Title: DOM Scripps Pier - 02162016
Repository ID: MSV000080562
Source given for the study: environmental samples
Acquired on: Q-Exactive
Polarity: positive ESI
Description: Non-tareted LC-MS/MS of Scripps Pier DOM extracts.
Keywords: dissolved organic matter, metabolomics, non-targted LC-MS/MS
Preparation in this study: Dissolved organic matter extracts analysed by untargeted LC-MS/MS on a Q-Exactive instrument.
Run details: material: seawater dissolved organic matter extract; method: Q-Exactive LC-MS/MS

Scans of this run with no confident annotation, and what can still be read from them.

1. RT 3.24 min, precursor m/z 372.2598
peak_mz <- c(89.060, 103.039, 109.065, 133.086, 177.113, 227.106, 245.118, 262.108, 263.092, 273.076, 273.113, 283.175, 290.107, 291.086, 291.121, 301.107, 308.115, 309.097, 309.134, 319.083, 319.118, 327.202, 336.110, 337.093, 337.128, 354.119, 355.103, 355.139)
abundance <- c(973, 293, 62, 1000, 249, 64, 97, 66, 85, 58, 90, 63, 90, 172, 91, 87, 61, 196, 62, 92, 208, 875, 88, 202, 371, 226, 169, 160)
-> C16H38NO8+; most likely C16H34O8 as [M+NH4]+. No structure assigned. Likely class: Organooxygen compounds. This scan alone may not settle the call.
Peak formulas, by exact mass: 327.202 = C14H31O8+ (loss of C2H7N); 283.175 = C12H27O7+ (loss of C4H11NO); 177.113 = C8H17O4+ (loss of C8H21NO4); 133.086 = C6H13O3+; 109.065 = C7H9O+; 103.039 = C4H7O3+; 89.060 = C4H9O2+
Possible structures for C16H34O8 [M+NH4]+ (probability): CCOCCOCCOCCOCCOCCOCCOCCO (0.30); CCC(O)COCCOCCOCCOCCOCCOCCO (0.04); something else (0.66)

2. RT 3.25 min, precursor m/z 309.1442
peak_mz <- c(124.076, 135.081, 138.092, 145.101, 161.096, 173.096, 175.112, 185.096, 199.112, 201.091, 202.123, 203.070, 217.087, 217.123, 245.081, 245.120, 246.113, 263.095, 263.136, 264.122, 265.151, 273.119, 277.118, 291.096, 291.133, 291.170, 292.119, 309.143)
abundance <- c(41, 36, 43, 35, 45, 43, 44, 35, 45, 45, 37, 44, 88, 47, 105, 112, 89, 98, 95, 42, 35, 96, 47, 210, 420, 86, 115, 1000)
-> Mass differences fit NH3 to 292.119, H2O to 291.133, CH4O to 277.118, CH3NO to 264.122. By mass alone: 145.101 C11H13+, 138.092 C8H12NO+, 135.081 C9H11O+, 124.076 C7H10NO+.

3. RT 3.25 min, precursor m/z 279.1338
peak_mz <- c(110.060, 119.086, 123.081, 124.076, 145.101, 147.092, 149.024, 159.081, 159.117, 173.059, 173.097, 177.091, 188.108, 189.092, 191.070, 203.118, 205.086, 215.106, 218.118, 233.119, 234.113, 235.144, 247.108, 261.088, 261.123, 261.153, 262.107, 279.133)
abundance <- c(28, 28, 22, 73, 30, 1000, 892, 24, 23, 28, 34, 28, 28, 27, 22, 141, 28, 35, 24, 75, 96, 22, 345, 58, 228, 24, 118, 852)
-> Tentative composition C14H19N2O4+. This scan alone may not settle the call.
Peak formulas, by exact mass: 279.133 = C14H19N2O4+ (precursor); 262.107 = C14H16NO4+ (loss of NH3); 261.123 = C14H17N2O3+ (loss of H2O); 247.108 = C13H15N2O3+ (loss of CH4O); 234.113 = C13H16NO3+ (loss of CH3NO); 203.118 = C12H15N2O+ (loss of C2H4O3); 149.024 = C8H5O3+ (loss of C6H14N2O); 147.092 = C9H11N2+ (loss of C5H8O4); 124.076 = C7H10NO+ (loss of C7H9NO3)

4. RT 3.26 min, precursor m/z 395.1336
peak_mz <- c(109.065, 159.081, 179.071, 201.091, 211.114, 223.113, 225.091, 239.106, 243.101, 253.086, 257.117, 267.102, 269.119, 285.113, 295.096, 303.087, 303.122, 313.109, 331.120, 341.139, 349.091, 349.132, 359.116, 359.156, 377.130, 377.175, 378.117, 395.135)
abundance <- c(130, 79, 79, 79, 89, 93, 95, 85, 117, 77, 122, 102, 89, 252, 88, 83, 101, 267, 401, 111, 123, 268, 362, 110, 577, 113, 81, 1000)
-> Tentative composition C19H23O9+. Another ion of the same compound would help confirm this.
Peak formulas, by exact mass: 395.135 = C19H23O9+ (precursor); 349.091 = C17H17O8+ (loss of C2H6O); 331.120 = C18H19O6+ (loss of CH2O2 + H2O); 313.109 = C18H17O5+ (loss of CH6O4); 303.122 = C17H19O5+ (loss of C2H4O4); 303.087 = C16H15O6+ (loss of C3H8O3); 295.096 = C18H15O4+ (loss of CH8O5); 285.113 = C17H17O4+ (loss of C2H6O5); 269.119 = C17H17O3+ (loss of C2H6O6); 267.102 = C17H15O3+ (loss of C2H8O6); 257.117 = C16H17O3+ (loss of C3H6O6); 253.086 = C16H13O3+ (loss of C3H10O6); 243.101 = C15H15O3+ (loss of C4H8O6); 239.106 = C16H15O2+ (loss of C3H8O7); 225.091 = C15H13O2+ (loss of C4H10O7); 223.113 = C16H15O+ (loss of C3H8O8); 201.091 = C13H13O2+ (loss of C6H10O7); 179.071 = C10H11O3+; 159.081 = C11H11O+; 109.065 = C7H9O+

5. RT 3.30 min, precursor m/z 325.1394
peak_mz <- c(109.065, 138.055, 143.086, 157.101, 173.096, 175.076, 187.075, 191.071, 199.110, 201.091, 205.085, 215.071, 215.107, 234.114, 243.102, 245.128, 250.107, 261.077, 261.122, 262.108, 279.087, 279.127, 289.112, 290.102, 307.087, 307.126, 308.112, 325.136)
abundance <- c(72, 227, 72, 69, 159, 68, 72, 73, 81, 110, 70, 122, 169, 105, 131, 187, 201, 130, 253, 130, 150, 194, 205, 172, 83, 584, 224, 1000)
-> Mass differences fit NH3 to 308.112, H2O + NH3 to 290.102, C2H5NO2 to 250.107. By mass alone: 157.101 C12H13+, 143.086 C11H11+, 109.065 C7H9O+.

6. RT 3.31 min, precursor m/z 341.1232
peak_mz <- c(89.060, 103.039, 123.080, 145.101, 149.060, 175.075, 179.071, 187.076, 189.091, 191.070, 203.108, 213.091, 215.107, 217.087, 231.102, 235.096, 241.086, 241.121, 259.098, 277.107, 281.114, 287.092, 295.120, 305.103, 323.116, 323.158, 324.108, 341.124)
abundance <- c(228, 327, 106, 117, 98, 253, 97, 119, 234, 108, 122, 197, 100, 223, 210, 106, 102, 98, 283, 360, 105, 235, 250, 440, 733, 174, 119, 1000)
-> C16H21O8+; most likely C16H20O8 as [M+H]+. No structure assigned.
Peak formulas, by exact mass: 341.124 = C16H21O8+ (precursor); 305.103 = C16H17O6+ (loss of 2 H2O); 287.092 = C16H15O5+ (loss of 3 H2O); 277.107 = C15H17O5+ (loss of CH2O2 + H2O); 259.098 = C15H15O4+ (loss of CH6O4); 241.086 = C15H13O3+ (loss of CH8O5); 235.096 = C13H15O4+ (loss of C3H6O4); 231.102 = C14H15O3+ (loss of C2H6O5); 217.087 = C13H13O3+ (loss of C3H8O5); 215.107 = C14H15O2+ (loss of C2H6O6); 213.091 = C14H13O2+ (loss of C2H8O6); 203.108 = C13H15O2+ (loss of C3H6O6); 191.070 = C11H11O3+ (loss of C5H10O5); 189.091 = C12H13O2+ (loss of C4H8O6); 187.076 = C12H11O2+ (loss of C4H10O6); 179.071 = C10H11O3+ (loss of C6H10O5); 175.075 = C11H11O2+ (loss of C5H10O6); 149.060 = C9H9O2+ (loss of C7H12O6); 145.101 = C11H13+ (loss of C5H8O8); 123.080 = C8H11O+; 103.039 = C4H7O3+; 89.060 = C4H9O2+

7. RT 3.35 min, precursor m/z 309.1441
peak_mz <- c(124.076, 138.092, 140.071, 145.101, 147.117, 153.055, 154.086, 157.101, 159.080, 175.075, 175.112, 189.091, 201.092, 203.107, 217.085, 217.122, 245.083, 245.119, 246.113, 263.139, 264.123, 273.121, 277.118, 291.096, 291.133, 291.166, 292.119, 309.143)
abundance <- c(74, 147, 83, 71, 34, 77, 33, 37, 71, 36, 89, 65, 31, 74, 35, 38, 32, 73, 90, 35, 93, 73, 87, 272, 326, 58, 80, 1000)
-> Mass differences fit NH3 to 292.119, CH4O to 277.118, CH3NO to 264.123, CH2O2 to 263.139. By mass alone: 157.101 C12H13+, 154.086 C8H12NO2+, 153.055 C8H9O3+, 147.117 C11H15+, 145.101 C11H13+, 140.071 C7H10NO2+, 138.092 C8H12NO+, 124.076 C7H10NO+.

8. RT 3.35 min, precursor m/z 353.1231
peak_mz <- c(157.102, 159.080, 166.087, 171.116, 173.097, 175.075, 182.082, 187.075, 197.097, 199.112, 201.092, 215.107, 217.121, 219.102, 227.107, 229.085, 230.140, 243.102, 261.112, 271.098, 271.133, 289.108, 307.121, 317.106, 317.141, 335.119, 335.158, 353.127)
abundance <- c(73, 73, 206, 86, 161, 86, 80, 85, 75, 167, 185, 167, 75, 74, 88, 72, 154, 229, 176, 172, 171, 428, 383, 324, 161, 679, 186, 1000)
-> Mass differences fit CH2O2 + H2O to 289.108. By mass alone: 157.102 C12H13+.
